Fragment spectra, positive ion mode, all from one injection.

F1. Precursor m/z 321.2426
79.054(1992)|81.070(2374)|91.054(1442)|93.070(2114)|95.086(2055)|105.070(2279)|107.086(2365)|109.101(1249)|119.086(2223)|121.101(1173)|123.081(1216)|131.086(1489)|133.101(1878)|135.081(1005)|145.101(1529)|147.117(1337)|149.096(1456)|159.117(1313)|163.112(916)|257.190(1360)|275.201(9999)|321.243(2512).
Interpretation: Tentatively the lipid FA 18:4;O ethyl ester (C20H32O3, [M+H]+). RT = 632 s.
Fragment ions: m/z 79.054 C6H7+ | m/z 81.070 C6H9+ | m/z 91.054 C7H7+ | m/z 93.070 C7H9+ | m/z 95.086 C7H11+ | m/z 105.070 C8H9+ | m/z 107.086 C8H11+ | m/z 109.101 C8H13+ | m/z 119.086 C9H11+ | m/z 121.101 C9H13+ | m/z 123.081 C8H11O+ | m/z 131.086 C10H11+ | m/z 133.101 C10H13+ | m/z 135.081 C9H11O+ | m/z 145.101 C11H13+ | m/z 147.117 C11H15+ | m/z 149.096 C10H13O+ | m/z 159.117 C12H15+ | m/z 163.112 C11H15O+ | m/z 257.190 C18H25O+ (loss of C2H8O2) | m/z 275.201 C18H27O2+ (loss of C2H6O) | m/z 321.243 precursor

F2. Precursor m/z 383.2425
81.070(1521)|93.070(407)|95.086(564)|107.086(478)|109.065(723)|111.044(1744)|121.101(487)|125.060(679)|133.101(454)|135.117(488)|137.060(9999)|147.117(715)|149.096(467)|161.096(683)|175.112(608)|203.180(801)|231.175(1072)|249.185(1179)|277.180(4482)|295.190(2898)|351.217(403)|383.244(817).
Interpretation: C21H35O6+; most likely C21H34O6 as [M+H]+. No structure assigned. RT = 654 s.
Fragment ions: m/z 81.070 C6H9+ | m/z 93.070 C7H9+ | m/z 95.086 C7H11+ | m/z 107.086 C8H11+ | m/z 109.065 C7H9O+ | m/z 111.044 C6H7O2+ | m/z 121.101 C9H13+ | m/z 125.060 C7H9O2+ | m/z 133.101 C10H13+ | m/z 135.117 C10H15+ | m/z 137.060 C8H9O2+ | m/z 147.117 C11H15+ | m/z 149.096 C10H13O+ | m/z 161.096 C11H13O+ | m/z 175.112 C12H15O+ | m/z 203.180 C15H23+ | m/z 231.175 C16H23O+ | m/z 249.185 C16H25O2+ | m/z 277.180 C17H25O3+ | m/z 295.190 C17H27O4+ (loss of C4H8O2) | m/z 351.217 C20H31O5+ (loss of CH4O) | m/z 383.244 precursor

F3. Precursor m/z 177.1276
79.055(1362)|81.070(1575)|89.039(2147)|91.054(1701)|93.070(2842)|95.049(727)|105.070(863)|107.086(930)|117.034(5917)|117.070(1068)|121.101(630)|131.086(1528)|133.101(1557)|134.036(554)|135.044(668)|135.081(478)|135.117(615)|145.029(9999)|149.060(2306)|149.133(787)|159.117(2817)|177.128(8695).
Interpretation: Composition C12H17O+; not identified further. RT = 647 s

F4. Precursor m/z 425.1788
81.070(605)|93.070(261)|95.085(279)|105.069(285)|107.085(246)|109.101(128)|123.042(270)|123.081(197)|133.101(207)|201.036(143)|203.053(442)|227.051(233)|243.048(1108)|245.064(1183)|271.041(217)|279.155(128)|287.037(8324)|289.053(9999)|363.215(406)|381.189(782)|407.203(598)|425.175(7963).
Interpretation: Small ions: 81.070 C6H9+. Candidate ion formulas, none certain: C19H30NaO9+ 0.27. RT = 646 s

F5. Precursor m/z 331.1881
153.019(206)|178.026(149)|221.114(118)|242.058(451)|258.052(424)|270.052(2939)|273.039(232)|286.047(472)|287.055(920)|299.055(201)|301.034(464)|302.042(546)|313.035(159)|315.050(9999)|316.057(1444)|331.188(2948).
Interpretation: Composition C18H28NaO4+; not identified further. This scan alone may not settle the call. RT = 637 s

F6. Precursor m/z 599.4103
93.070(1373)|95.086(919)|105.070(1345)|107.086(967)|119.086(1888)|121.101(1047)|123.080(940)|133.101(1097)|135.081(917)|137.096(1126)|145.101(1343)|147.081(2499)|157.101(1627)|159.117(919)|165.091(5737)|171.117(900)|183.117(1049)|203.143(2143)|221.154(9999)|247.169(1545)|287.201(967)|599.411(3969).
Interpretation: Ion formula probably C40H55O4+. RT = 648 s.
Fragment ions: m/z 93.070 C7H9+ | m/z 95.086 C7H11+ | m/z 105.070 C8H9+ | m/z 107.086 C8H11+ | m/z 119.086 C9H11+ | m/z 121.101 C9H13+ | m/z 123.080 C8H11O+ | m/z 133.101 C10H13+ | m/z 135.081 C9H11O+ | m/z 137.096 C9H13O+ | m/z 145.101 C11H13+ | m/z 147.081 C10H11O+ | m/z 157.101 C12H13+ | m/z 159.117 C12H15+ | m/z 165.091 C10H13O2+ | m/z 171.117 C13H15+ | m/z 183.117 C14H15+ | m/z 203.143 C14H19O+ | m/z 221.154 C14H21O2+ | m/z 247.169 C16H23O2+ | m/z 287.201 C19H27O2+ | m/z 599.411 precursor

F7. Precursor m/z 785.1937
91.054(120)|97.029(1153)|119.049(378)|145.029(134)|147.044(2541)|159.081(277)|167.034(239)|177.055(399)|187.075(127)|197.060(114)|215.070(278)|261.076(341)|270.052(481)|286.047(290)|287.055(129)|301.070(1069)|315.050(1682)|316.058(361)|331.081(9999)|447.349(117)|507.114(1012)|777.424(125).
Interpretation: C37H37O19+; most likely C37H36O19 as [M+H]+. No structure assigned. RT = 644 s.
Fragment ions: m/z 97.029 C5H5O2+ | m/z 147.044 C9H7O2+ | m/z 301.070 C16H13O6+ | m/z 315.050 C16H11O7+ | m/z 331.081 C17H15O7+ | m/z 507.114 C23H23O13+

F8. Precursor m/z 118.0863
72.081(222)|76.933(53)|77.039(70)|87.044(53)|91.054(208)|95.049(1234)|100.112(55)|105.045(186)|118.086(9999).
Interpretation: Ion formula probably C5H12NO2+. This spectrum alone may not be enough to confirm it. RT = 652 s

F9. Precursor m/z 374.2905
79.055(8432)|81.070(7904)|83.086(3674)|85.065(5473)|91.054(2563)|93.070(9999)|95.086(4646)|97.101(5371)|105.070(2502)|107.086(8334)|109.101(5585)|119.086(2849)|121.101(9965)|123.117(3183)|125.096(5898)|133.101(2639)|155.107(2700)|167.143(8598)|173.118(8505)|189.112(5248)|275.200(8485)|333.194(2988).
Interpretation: C20H40NO5+; most likely C20H36O5 as [M+NH4]+. No structure assigned. RT = 643 s.
Fragment ions: m/z 79.055 C6H7+ | m/z 81.070 C6H9+ | m/z 83.086 C6H11+ | m/z 85.065 C5H9O+ | m/z 91.054 C7H7+ | m/z 93.070 C7H9+ | m/z 95.086 C7H11+ | m/z 97.101 C7H13+ | m/z 105.070 C8H9+ | m/z 107.086 C8H11+ | m/z 109.101 C8H13+ | m/z 119.086 C9H11+ | m/z 121.101 C9H13+ | m/z 123.117 C9H15+ | m/z 125.096 C8H13O+ | m/z 133.101 C10H13+ | m/z 155.107 C9H15O2+ | m/z 167.143 C11H19O+ | m/z 173.118 C9H17O3+ | m/z 189.112 C9H17O4+ | m/z 275.200 C18H27O2+ (loss of C2H13NO3)

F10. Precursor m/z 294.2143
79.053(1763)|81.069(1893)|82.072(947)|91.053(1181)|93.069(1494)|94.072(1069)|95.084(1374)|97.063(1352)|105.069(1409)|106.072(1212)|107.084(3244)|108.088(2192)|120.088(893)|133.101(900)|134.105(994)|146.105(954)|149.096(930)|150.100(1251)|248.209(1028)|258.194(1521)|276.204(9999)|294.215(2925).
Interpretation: Composition C18H29O3+; not identified further. What was isolated is the M+1 isotope of that ion. RT = 641 s

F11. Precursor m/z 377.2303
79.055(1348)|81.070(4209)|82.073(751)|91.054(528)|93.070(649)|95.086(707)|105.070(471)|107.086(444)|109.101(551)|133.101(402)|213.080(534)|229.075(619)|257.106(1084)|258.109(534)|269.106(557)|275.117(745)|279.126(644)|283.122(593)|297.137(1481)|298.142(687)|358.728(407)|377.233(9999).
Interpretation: Small ions: 133.101 C10H13+, 109.101 C8H13+, 107.086 C8H11+, 105.070 C8H9+, 95.086 C7H11+, 93.070 C7H9+, 91.054 C7H7+, 81.070 C6H9+, 79.055 C6H7+. RT = 648 s

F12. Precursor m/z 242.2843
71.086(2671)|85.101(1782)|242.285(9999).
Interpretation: Composition C16H36N+; not identified further. RT = 635 s.
Fragment ions: m/z 71.086 C5H11+ | m/z 85.101 C6H13+ | m/z 242.285 precursor

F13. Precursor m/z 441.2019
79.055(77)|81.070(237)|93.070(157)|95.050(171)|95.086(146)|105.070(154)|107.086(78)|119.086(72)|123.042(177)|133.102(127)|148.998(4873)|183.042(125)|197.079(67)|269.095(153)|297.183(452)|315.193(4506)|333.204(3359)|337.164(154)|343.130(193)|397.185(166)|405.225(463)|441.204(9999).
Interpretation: Candidate ion formulas, none certain: C20H35NaO7P+ 0.25. RT = 636 s

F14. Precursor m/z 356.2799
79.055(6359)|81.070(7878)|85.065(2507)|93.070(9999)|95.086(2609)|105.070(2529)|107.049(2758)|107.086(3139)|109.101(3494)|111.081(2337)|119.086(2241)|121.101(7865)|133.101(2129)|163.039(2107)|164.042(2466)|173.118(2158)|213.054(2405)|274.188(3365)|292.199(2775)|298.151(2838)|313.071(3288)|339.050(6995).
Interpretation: C20H38NO4+; most likely C20H34O4 as [M+NH4]+. No structure assigned. RT = 643 s.
Fragment ions: m/z 79.055 C6H7+ | m/z 81.070 C6H9+ | m/z 85.065 C5H9O+ | m/z 93.070 C7H9+ | m/z 95.086 C7H11+ | m/z 105.070 C8H9+ | m/z 107.049 C7H7O+ | m/z 107.086 C8H11+ | m/z 109.101 C8H13+ | m/z 111.081 C7H11O+ | m/z 119.086 C9H11+ | m/z 121.101 C9H13+ | m/z 133.101 C10H13+ | m/z 173.118 C9H17O3+

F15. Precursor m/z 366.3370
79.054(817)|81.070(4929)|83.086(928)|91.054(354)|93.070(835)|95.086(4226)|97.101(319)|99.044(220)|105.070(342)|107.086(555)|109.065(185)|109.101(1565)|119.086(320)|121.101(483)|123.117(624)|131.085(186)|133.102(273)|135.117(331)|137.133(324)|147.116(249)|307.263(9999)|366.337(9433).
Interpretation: Tentatively the lipid FA 18:2 ester of choline (C23H44NO2, [M]+). RT = 642 s.
Fragment ions: m/z 79.054 C6H7+ | m/z 81.070 C6H9+ | m/z 83.086 C6H11+ | m/z 93.070 C7H9+ | m/z 95.086 C7H11+ | m/z 107.086 C8H11+ | m/z 109.101 C8H13+ | m/z 121.101 C9H13+ | m/z 123.117 C9H15+ | m/z 307.263 C20H35O2+ (loss of C3H9N) | m/z 366.337 precursor

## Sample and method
Organism listed for the study: Solanum lycopersicum
Instrument: Q Exactive
Sample metadata: material: soil; extract: methanol-water (1:1); method: Scherzo column, positive ESI, Q Exactive
Title: Tomato Endophyte Positive Mode
Tags: Tomato, Endophyte
Accession: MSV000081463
